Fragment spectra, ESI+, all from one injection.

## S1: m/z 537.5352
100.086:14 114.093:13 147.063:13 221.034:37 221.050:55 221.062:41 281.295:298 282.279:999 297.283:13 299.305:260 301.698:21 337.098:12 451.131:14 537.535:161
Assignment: [M+H]+ of C34H68N2O2; probably N-[2-(hexadecanoylamino)ethyl]hexadecanamide, CCCCCCCCCCCCCCCC(=O)NCCNC(=O)CCCCCCCCCCCCCCC or a near isomer. Class: Fatty Acyls. It comes off at 13.0 min.
Peak assignments: m/z 281.295 C18H37N2+; m/z 282.279 C18H36NO+; m/z 299.305 C18H39N2O+; m/z 537.535 C34H69N2O2+ (precursor)
Structure candidates for C34H68N2O2 [M+H]+, most likely first: 0.72 N-[2-(hexadecanoylamino)ethyl]hexadecanamide, CCCCCCCCCCCCCCCC(=O)NCCNC(=O)CCCCCCCCCCCCCCC; 0.04 2-hexyl-N-[2-(2-hexyldecanoylamino)ethyl]decanamide, CCCCCCCCC(CCCCCC)C(=O)NCCNC(=O)C(CCCCCC)CCCCCCCC; 0.24 not listed

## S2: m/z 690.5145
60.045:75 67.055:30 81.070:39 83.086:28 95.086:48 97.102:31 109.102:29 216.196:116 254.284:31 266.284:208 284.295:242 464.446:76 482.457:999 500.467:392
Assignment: Probably HexCer 31:1;O4, C37H71NO10, as [M+H]+. It comes off at 13.0 min.
Peak assignments: m/z 60.045 C2H6NO+; m/z 95.086 C7H11+; m/z 216.196 C12H26NO2+; m/z 266.284 C18H36N+; m/z 284.295 C18H38NO+; m/z 464.446 C30H58NO2+; m/z 482.457 C30H60NO3+; m/z 500.467 C30H62NO4+ loss of C7H10O6

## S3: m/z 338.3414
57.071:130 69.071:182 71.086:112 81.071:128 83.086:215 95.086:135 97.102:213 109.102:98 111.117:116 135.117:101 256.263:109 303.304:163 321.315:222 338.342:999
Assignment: Likely formula C22H43NO ([M+H]+, ion C22H44NO+). Class: Fatty Acyls. It comes off at 13.0 min.
Peak assignments: m/z 57.071 C4H9+; m/z 69.071 C5H9+; m/z 71.086 C5H11+; m/z 81.071 C6H9+; m/z 83.086 C6H11+; m/z 95.086 C7H11+; m/z 97.102 C7H13+; m/z 109.102 C8H13+; m/z 111.117 C8H15+; m/z 135.117 C10H15+; m/z 256.263 C16H34NO+ loss of C6H10; m/z 303.304 C22H39+ loss of H2O + NH3; m/z 321.315 C22H41O+ loss of NH3; m/z 338.342 C22H44NO+ (precursor)

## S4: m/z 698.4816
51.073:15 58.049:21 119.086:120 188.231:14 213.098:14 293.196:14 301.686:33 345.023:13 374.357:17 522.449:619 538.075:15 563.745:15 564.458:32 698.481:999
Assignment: Likely formula C36H69NO10 ([M+Na]+, ion C36H69NNaO10+). Another ion of the same compound would help confirm this. It comes off at 13.2 min.
Peak assignments: m/z 119.086 C9H11+; m/z 522.449 C30H61NNaO4+ loss of C6H8O6; m/z 698.481 C36H69NNaO10+ (precursor)

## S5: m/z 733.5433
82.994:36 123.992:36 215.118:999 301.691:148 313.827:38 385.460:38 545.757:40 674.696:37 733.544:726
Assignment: Ion formula C38H78NaO11+; adduct and structure open. Another ion of the same compound would help confirm this. Much of the strong signal is not assigned to this ion. It comes off at 13.2 min.

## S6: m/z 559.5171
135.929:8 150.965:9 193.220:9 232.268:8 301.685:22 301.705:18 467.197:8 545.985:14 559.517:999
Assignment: Ion formula C34H68N2NaO2+; adduct and structure open. Another ion of the same compound would help confirm this. It comes off at 13.2 min.

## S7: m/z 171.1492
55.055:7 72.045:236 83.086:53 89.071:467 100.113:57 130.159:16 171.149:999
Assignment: Likely formula C9H18N2O ([M+H]+, ion C9H19N2O+). It comes off at 13.4 min.
Peak assignments: m/z 72.045 C3H6NO+ loss of C6H13N; m/z 83.086 C6H11+ loss of C3H8N2O; m/z 89.071 C3H9N2O+ loss of C6H10; m/z 100.113 C6H14N+ loss of C3H5NO; m/z 171.149 C9H19N2O+ (precursor)
Structure candidates for C9H18N2O [M+H]+, most likely first: 0.28 3-Cyclohexyl-1,1-dimethylurea, CN(C)C(=O)NC1CCCCC1; 0.72 not listed

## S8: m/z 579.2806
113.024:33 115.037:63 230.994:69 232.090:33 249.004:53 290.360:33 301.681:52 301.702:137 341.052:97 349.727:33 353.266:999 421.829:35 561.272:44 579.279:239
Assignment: Probably SQMG 16:0, C25H48O11S, as [M+Na]+. It comes off at 13.5 min.
Peak assignments: m/z 115.037 C3H8NaO3+; m/z 341.052 C9H18NaO10S+; m/z 353.266 C19H38NaO4+; m/z 561.272 C25H46NaO10S+ loss of H2O; m/z 579.279 C25H48NaO11S+ (precursor)

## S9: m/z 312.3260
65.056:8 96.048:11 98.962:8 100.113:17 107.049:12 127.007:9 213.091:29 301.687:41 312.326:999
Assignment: By mass alone: 107.049 C7H7O+, 100.113 C6H14N+. It comes off at 13.5 min.

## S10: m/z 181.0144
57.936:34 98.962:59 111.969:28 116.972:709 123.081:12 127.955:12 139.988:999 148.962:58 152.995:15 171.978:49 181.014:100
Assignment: Reads as inorganic or metal-containing ion. It comes off at 13.5 min.

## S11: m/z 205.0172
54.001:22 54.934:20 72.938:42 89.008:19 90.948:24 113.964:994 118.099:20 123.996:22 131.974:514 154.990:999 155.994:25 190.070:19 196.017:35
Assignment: Likely iron adduct ion: FeC7H9N4+. It comes off at 13.5 min.

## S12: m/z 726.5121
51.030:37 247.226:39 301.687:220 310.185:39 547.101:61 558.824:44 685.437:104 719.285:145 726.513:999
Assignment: Ion formula probably C38H73NNaO10+. This scan alone may not settle the call. It comes off at 13.6 min.

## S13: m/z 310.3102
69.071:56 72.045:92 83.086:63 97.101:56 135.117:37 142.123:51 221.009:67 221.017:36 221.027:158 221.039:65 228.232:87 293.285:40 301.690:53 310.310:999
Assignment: Ion formula probably C20H40NO+. May be an in-source fragment. It comes off at 13.6 min.

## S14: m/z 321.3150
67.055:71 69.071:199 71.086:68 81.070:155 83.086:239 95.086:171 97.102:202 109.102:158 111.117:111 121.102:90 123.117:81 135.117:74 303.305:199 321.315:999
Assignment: Likely formula C22H42O2 ([M+H-H2O]+, ion C22H41O+). It comes off at 13.7 min.
Peak assignments: m/z 67.055 C5H7+; m/z 69.071 C5H9+; m/z 71.086 C5H11+; m/z 81.070 C6H9+; m/z 83.086 C6H11+; m/z 95.086 C7H11+; m/z 97.102 C7H13+; m/z 109.102 C8H13+; m/z 111.117 C8H15+; m/z 121.102 C9H13+; m/z 123.117 C9H15+ loss of C13H26O; m/z 135.117 C10H15+ loss of C12H26O; m/z 303.305 C22H39+ loss of H2O; m/z 321.315 C22H41O+ (precursor)

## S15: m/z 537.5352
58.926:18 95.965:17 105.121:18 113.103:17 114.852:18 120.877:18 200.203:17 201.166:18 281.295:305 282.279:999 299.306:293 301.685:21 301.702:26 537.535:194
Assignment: [M+H]+ of C34H68N2O2; probably N-[2-(hexadecanoylamino)ethyl]hexadecanamide, CCCCCCCCCCCCCCCC(=O)NCCNC(=O)CCCCCCCCCCCCCCC or a near isomer. Class: Fatty Acyls. It comes off at 13.7 min.
Peak assignments: m/z 281.295 C18H37N2+; m/z 282.279 C18H36NO+; m/z 299.306 C18H39N2O+; m/z 537.535 C34H69N2O2+ (precursor)
Structure candidates for C34H68N2O2 [M+H]+, most likely first: 0.72 N-[2-(hexadecanoylamino)ethyl]hexadecanamide, CCCCCCCCCCCCCCCC(=O)NCCNC(=O)CCCCCCCCCCCCCCC; 0.04 2-hexyl-N-[2-(2-hexyldecanoylamino)ethyl]decanamide, CCCCCCCCC(CCCCCC)C(=O)NCCNC(=O)C(CCCCCC)CCCCCCCC; 0.24 not listed

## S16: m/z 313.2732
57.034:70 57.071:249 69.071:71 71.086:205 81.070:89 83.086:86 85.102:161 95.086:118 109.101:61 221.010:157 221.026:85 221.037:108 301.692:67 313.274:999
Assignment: Probably MG 16:0, C19H38O4, as [M+H-H2O]+. It comes off at 13.7 min.
Peak assignments: m/z 57.034 C3H5O+; m/z 57.071 C4H9+; m/z 69.071 C5H9+; m/z 71.086 C5H11+; m/z 81.070 C6H9+; m/z 83.086 C6H11+; m/z 85.102 C6H13+; m/z 95.086 C7H11+; m/z 109.101 C8H13+; m/z 313.274 C19H37O3+ (precursor)

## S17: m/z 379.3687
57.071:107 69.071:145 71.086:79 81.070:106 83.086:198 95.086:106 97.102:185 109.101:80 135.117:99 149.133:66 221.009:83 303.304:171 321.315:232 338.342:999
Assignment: By mass alone: 149.133 C11H17+, 135.117 C10H15+, 109.101 C8H13+, 97.102 C7H13+, 95.086 C7H11+, 83.086 C6H11+, 81.070 C6H9+, 71.086 C5H11+. Tentative formulas, best first: C24H47N2O+ 0.46. It comes off at 13.8 min.

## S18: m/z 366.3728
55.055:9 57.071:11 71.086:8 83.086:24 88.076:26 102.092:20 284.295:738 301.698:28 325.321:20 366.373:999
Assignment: [M+H]+ of C24H47NO; probably N-cyclohexyloctadecanamide, CCCCCCCCCCCCCCCCCC(=O)NC1CCCCC1 or a near isomer. It comes off at 13.8 min.
Peak assignments: m/z 284.295 C18H38NO+ loss of C6H10; m/z 366.373 C24H48NO+ (precursor)
Structure candidates for C24H47NO [M+H]+, most likely first: 0.70 N-cyclohexyloctadecanamide, CCCCCCCCCCCCCCCCCC(=O)NC1CCCCC1; 0.30 not listed

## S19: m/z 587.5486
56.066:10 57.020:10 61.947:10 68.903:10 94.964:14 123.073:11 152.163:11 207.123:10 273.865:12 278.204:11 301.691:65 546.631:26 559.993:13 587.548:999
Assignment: Ion formula C36H72N2NaO2+; adduct and structure open. Another ion of the same compound would help confirm this. It comes off at 13.8 min.

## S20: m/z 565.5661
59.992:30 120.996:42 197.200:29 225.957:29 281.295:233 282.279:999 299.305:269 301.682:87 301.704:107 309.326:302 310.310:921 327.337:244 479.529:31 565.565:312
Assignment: [M+H]+ of C36H72N2O2; probably N-[2-(hexadecanoylamino)ethyl]octadecanamide, CCCCCCCCCCCCCCCCCC(=O)NCCNC(=O)CCCCCCCCCCCCCCC or a near isomer. It comes off at 13.8 min.
Peak assignments: m/z 281.295 C18H37N2+; m/z 282.279 C18H36NO+; m/z 309.326 C20H41N2+; m/z 310.310 C20H40NO+; m/z 327.337 C20H43N2O+; m/z 565.565 C36H73N2O2+ (precursor)
Structure candidates for C36H72N2O2 [M+H]+, most likely first: 0.72 N-[2-(hexadecanoylamino)ethyl]octadecanamide, CCCCCCCCCCCCCCCCCC(=O)NCCNC(=O)CCCCCCCCCCCCCCC; 0.28 not listed

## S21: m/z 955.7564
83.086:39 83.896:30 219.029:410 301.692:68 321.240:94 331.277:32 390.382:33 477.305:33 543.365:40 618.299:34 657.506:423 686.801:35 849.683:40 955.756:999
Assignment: Ion formula probably C57H104NaO9+. It comes off at 14.0 min.
Peak assignments: m/z 83.086 C6H11+; m/z 219.029 C11H7O5+; m/z 321.240 C18H34NaO3+; m/z 477.305 C22H46NaO9+; m/z 657.506 C39H70NaO6+; m/z 955.756 C57H104NaO9+ (precursor)

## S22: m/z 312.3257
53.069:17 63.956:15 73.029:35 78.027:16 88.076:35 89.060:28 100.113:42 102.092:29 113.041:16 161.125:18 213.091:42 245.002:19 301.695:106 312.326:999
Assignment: Ion formula probably C20H42NO+. This scan alone may not settle the call. It comes off at 14.0 min.

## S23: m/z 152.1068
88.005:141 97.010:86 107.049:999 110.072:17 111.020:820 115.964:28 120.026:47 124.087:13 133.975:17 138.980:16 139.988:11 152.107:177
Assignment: Ion formula probably C9H14NO+. It comes off at 14.1 min.
Peak assignments: m/z 107.049 C7H7O+ loss of C2H7N; m/z 152.107 C9H14NO+ (precursor)

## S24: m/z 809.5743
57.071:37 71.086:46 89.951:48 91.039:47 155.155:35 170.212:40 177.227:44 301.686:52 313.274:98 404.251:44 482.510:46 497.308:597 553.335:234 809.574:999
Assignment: Ion formula probably C44H82NaO11+. It comes off at 14.1 min.
Peak assignments: m/z 57.071 C4H9+; m/z 71.086 C5H11+; m/z 91.039 C3H7O3+; m/z 313.274 C19H37O3+; m/z 497.308 C25H46NaO8+; m/z 553.335 C28H50NaO9+; m/z 809.574 C44H82NaO11+ (precursor)

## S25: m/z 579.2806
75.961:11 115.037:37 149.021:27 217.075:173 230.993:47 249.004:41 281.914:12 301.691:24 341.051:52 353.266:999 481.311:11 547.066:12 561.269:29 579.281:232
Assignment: Probably SQMG 16:0, C25H48O11S, as [M+Na]+. It comes off at 14.1 min.
Peak assignments: m/z 353.266 C19H38NaO4+; m/z 579.281 C25H48NaO11S+ (precursor)

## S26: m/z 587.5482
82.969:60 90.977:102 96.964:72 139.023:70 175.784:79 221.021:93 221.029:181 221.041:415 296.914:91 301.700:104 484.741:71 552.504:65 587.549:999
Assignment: Ion formula C36H72N2NaO2+; adduct and structure open. Another ion of the same compound would help confirm this. It comes off at 14.2 min.

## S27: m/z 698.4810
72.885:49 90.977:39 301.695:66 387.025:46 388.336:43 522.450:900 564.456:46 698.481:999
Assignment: Likely formula C36H69NO10 ([M+Na]+, ion C36H69NNaO10+). Another ion of the same compound would help confirm this. It comes off at 14.2 min.
Peak assignments: m/z 522.450 C30H61NNaO4+ loss of C6H8O6; m/z 698.481 C36H69NNaO10+ (precursor)

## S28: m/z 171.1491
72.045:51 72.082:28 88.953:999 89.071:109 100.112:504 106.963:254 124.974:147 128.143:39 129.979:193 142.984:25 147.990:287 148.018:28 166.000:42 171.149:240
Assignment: Ion formula probably C9H19N2O+. Much of the strong signal is not assigned to this ion. It comes off at 14.2 min.

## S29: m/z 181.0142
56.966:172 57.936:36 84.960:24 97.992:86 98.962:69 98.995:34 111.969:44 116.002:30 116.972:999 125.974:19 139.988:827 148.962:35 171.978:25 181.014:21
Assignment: Reads as inorganic or metal-containing ion. It comes off at 14.2 min.

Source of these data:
Source given for the study: Synechococcus and Environmental
Instrument: Q-Exactive HF
Preparation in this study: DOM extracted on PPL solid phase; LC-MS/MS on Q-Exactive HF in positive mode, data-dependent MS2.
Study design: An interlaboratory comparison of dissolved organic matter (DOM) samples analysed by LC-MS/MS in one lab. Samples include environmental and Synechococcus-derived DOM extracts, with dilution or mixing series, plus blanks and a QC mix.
Method: Q-Exactive HF, positive mode, MS2
Dataset: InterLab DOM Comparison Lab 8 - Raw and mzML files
Tags: InterLab DOM Samples
